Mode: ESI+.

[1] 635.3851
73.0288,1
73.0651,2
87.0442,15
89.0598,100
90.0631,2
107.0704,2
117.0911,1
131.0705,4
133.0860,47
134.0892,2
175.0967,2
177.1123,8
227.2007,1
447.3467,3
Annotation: Likely HO-PEG14-OH, OCCOCCOCCOCCOCCOCCOCCOCCOCCOCCOCCOCCOCCOCCO or a close isomer (C28H58O15, [M+H]+). Class: Organooxygen compounds. (p = 0.81). tR 438 s.
Assigned peaks: 89.0598: C4H9O2+; 87.0442: C4H7O2+
Chance of each structure for C28H58O15 [M+H]+: HO-PEG14-OH, OCCOCCOCCOCCOCCOCCOCCOCCOCCOCCOCCOCCOCCOCCO, p=0.42; something else, p=0.58

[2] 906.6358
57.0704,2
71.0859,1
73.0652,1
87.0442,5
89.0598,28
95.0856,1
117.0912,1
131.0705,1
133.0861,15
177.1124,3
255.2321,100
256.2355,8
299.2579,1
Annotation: Likely CCCCCCCCCCCCCC(=O)OCCOCCOCCOCCOCCOCCOCCOCCOCCOCCOCCOCCOCCOCCOCCO or a close isomer (C44H88O17, [M+NH4]+). Class: Fatty Acyls. (p = 0.77). tR 439 s.
Assigned peaks: 255.2321: C16H31O2+; 89.0598: C4H9O2+; 87.0442: C4H7O2+
Chance of each structure for C44H88O17 [M+NH4]+: CCCCCCCCCCCCCC(=O)OCCOCCOCCOCCOCCOCCOCCOCCOCCOCCOCCOCCOCCOCCOCCO, p=0.77; something else, p=0.23

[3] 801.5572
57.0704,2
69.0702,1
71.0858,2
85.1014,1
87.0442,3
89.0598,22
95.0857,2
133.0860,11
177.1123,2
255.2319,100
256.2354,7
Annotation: Likely CCCCCCCCCCCCCC(=O)OCCOCCOCCOCCOCCOCCOCCOCCOCCOCCOCCOCCOCCO or a close isomer (C40H80O15, [M+H]+). (p = 0.75). tR 440 s.
Assigned peaks: 255.2319: C16H31O2+; 89.0598: C4H9O2+
Chance of each structure for C40H80O15 [M+H]+: CCCCCCCCCCCCCC(=O)OCCOCCOCCOCCOCCOCCOCCOCCOCCOCCOCCOCCOCCO, p=0.75; something else, p=0.25

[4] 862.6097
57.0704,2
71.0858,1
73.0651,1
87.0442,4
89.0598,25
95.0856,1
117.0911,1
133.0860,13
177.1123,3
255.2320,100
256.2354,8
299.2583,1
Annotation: Likely CCCCCCCCCCCCCC(=O)OCCOCCOCCOCCOCCOCCOCCOCCOCCOCCOCCOCCOCCOCCO or a close isomer (C42H84O16, [M+NH4]+). (p = 0.77). tR 440 s.
Assigned peaks: 255.2320: C16H31O2+; 89.0598: C4H9O2+
Chance of each structure for C42H84O16 [M+NH4]+: CCCCCCCCCCCCCC(=O)OCCOCCOCCOCCOCCOCCOCCOCCOCCOCCOCCOCCOCCOCCO, p=0.77; something else, p=0.23

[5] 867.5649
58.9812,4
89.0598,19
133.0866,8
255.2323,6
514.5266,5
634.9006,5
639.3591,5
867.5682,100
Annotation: Likely CCCCCCCCCCCCCC(=O)OCCOCCOCCOCCOCCOCCOCCOCCOCCOCCOCCOCCOCCOCCO or a close isomer (C42H84O16, [M+Na]+). Class: Fatty Acyls. This ion alone may not settle the call. (p = 0.73). tR 440 s.
Assigned peaks: 867.5682: C42H84NaO16+ (precursor); 639.3591: C28H56NaO14+; 255.2323: C16H31O2+; 89.0598: C4H9O2+

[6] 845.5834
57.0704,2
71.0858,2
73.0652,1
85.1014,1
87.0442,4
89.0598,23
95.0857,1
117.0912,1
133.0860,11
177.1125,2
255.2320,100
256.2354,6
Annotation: [M+H]+ of C42H84O16; a weak lead is CCCCCCCCCCCCCC(=O)OCCOCCOCCOCCOCCOCCOCCOCCOCCOCCOCCOCCOCCOCCO or something close to it. (p = 0.61). tR 440 s.
Assigned peaks: 255.2320: C16H31O2+; 89.0598: C4H9O2+
Chance of each structure for C42H84O16 [M+H]+: CCCCCCCCCCCCCC(=O)OCCOCCOCCOCCOCCOCCOCCOCCOCCOCCOCCOCCOCCOCCO, p=0.61; something else, p=0.39

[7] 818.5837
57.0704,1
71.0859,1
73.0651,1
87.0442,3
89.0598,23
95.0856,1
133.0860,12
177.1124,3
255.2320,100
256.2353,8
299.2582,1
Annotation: Likely CCCCCCCCCCCCCC(=O)OCCOCCOCCOCCOCCOCCOCCOCCOCCOCCOCCOCCOCCO or a close isomer (C40H80O15, [M+NH4]+). (p = 0.78). tR 441 s.
Assigned peaks: 255.2320: C16H31O2+; 89.0598: C4H9O2+
Chance of each structure for C40H80O15 [M+NH4]+: CCCCCCCCCCCCCC(=O)OCCOCCOCCOCCOCCOCCOCCOCCOCCOCCOCCOCCOCCO, p=0.78; something else, p=0.22

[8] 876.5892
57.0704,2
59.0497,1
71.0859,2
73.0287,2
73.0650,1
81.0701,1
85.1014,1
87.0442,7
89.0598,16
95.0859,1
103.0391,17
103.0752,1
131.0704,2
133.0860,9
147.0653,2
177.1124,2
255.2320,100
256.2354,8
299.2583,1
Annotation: Small ions: 103.0391 C4H7O3+, 89.0598 C4H9O2+, 87.0442 C4H7O2+. No formula scored well. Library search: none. tR 441 s.

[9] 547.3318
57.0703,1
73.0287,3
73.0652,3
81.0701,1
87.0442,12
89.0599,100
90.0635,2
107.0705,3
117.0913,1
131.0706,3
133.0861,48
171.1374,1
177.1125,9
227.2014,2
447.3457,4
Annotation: Likely dodecaethylene glycol, OCCOCCOCCOCCOCCOCCOCCOCCOCCOCCOCCOCCO or a close isomer (C24H50O13, [M+H]+). (p = 0.82). tR 442 s.
Assigned peaks: 89.0599: C4H9O2+; 87.0442: C4H7O2+
Chance of each structure for C24H50O13 [M+H]+: dodecaethylene glycol, OCCOCCOCCOCCOCCOCCOCCOCCOCCOCCOCCOCCO, p=0.42; something else, p=0.58

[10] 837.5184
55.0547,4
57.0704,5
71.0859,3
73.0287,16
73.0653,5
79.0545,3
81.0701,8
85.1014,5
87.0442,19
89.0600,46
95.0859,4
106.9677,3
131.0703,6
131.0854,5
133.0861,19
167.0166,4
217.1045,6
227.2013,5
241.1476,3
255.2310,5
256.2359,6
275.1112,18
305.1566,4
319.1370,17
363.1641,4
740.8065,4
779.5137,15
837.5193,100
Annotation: Likely formula C40H78O16 ([M+Na]+, ion C40H78NaO16+). This ion alone may not settle the call. (p = 0.89). tR 443 s.
Assigned peaks: 837.5193: C40H78NaO16+ (precursor); 319.1370: C12H24NaO8+; 305.1566: C12H26NaO7+; 275.1112: C10H20NaO7+; 227.2013: C14H27O2+; 217.1045: C8H18NaO5+; 131.0854: C10H11+; 131.0703: C6H11O3+; 95.0859: C7H11+; 89.0600: C4H9O2+; 87.0442: C4H7O2+; 85.1014: C6H13+; 81.0701: C6H9+; 79.0545: C6H7+; 73.0653: C4H9O+; 73.0287: C3H5O2+; 71.0859: C5H11+; 57.0704: C4H9+; 55.0547: C4H7+

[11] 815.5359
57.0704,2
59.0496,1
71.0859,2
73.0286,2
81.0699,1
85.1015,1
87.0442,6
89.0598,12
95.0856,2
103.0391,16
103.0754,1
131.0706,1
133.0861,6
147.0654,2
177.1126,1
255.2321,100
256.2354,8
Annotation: Ion formula probably C40H79O16+. (p = 0.65). tR 443 s.
Assigned peaks: 255.2321: C16H31O2+; 103.0391: C4H7O3+; 89.0598: C4H9O2+; 87.0442: C4H7O2+

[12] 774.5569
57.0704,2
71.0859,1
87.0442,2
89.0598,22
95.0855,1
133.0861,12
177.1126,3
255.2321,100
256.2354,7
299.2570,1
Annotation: Likely CCCCCCCCCCCCCC(=O)OCCOCCOCCOCCOCCOCCOCCOCCOCCOCCOCCOCCO or a close isomer (C38H76O14, [M+NH4]+). (p = 0.71). tR 444 s.
Assigned peaks: 255.2321: C16H31O2+; 89.0598: C4H9O2+
Chance of each structure for C38H76O14 [M+NH4]+: CCCCCCCCCCCCCC(=O)OCCOCCOCCOCCOCCOCCOCCOCCOCCOCCOCCOCCO, p=0.71; something else, p=0.29

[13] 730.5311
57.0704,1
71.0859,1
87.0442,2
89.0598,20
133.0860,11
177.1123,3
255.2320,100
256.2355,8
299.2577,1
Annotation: Likely CCCCCCCCCCCCCC(=O)OCCOCCOCCOCCOCCOCCOCCOCCOCCOCCOCCO or a close isomer (C36H72O13, [M+NH4]+). (p = 0.74). tR 444 s.
Assigned peaks: 255.2320: C16H31O2+; 89.0598: C4H9O2+
Chance of each structure for C36H72O13 [M+NH4]+: CCCCCCCCCCCCCC(=O)OCCOCCOCCOCCOCCOCCOCCOCCOCCOCCOCCO, p=0.74; something else, p=0.26

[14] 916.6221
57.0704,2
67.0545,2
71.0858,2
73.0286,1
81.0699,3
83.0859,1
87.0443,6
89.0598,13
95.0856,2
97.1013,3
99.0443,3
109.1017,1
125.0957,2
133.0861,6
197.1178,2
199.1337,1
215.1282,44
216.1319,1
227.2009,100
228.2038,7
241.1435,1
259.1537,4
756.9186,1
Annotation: Likely formula C45H86O17 ([M+NH4]+, ion C45H90NO17+). (p = 0.76). tR 447 s.
Assigned peaks: 259.1537: C13H23O5+; 227.2009: C14H27O2+; 215.1282: C11H19O4+; 89.0598: C4H9O2+; 87.0443: C4H7O2+
Chance of each structure for C45H86O17 [M+NH4]+: CCCCCCCCCCCC(=O)OCCOCCOCCOCCOCCOCCOCCOCCOCCOCCOCCOCCOC(=O)CCCCCCCC(=O)O (in silico), p=0.15; something else, p=0.85

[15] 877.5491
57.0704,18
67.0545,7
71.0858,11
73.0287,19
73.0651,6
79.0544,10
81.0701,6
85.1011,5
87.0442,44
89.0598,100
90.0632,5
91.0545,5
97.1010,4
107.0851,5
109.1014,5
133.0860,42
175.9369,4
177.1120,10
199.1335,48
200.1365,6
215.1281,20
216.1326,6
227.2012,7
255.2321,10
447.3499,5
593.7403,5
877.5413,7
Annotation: Ion formula probably C43H82NaO16+. This ion alone may not settle the call. (p = 0.71). tR 449 s.
Assigned peaks: 877.5413: C43H82NaO16+ (precursor); 255.2321: C16H31O2+; 227.2012: C14H27O2+; 215.1281: C11H19O4+; 199.1335: C11H19O3+; 109.1014: C8H13+; 107.0851: C8H11+; 97.1010: C7H13+; 91.0545: C7H7+; 89.0598: C4H9O2+; 87.0442: C4H7O2+; 85.1011: C6H13+; 81.0701: C6H9+; 79.0544: C6H7+; 73.0651: C4H9O+; 73.0287: C3H5O2+; 71.0858: C5H11+; 67.0545: C5H7+; 57.0704: C4H9+

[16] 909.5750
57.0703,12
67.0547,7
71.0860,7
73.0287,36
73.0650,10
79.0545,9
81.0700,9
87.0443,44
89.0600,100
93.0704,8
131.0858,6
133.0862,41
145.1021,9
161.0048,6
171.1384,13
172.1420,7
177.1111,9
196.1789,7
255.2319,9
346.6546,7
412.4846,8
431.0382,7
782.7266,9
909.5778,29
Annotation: Likely formula C44H86O17 ([M+Na]+, ion C44H86NaO17+). This ion alone may not settle the call. (p = 0.84). tR 451 s.
Assigned peaks: 909.5778: C44H86NaO17+ (precursor); 255.2319: C16H31O2+; 171.1384: C10H19O2+; 145.1021: C11H13+; 131.0858: C10H11+; 93.0704: C7H9+; 89.0600: C4H9O2+; 87.0443: C4H7O2+; 81.0700: C6H9+; 79.0545: C6H7+; 73.0650: C4H9O+; 73.0287: C3H5O2+; 71.0860: C5H11+; 67.0547: C5H7+; 57.0703: C4H9+

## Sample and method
Mass spectrometer: Q Exactive
Run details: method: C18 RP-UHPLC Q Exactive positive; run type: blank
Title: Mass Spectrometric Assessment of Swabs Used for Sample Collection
Keywords: Swab, metabolomics, GNPS, feces
Repository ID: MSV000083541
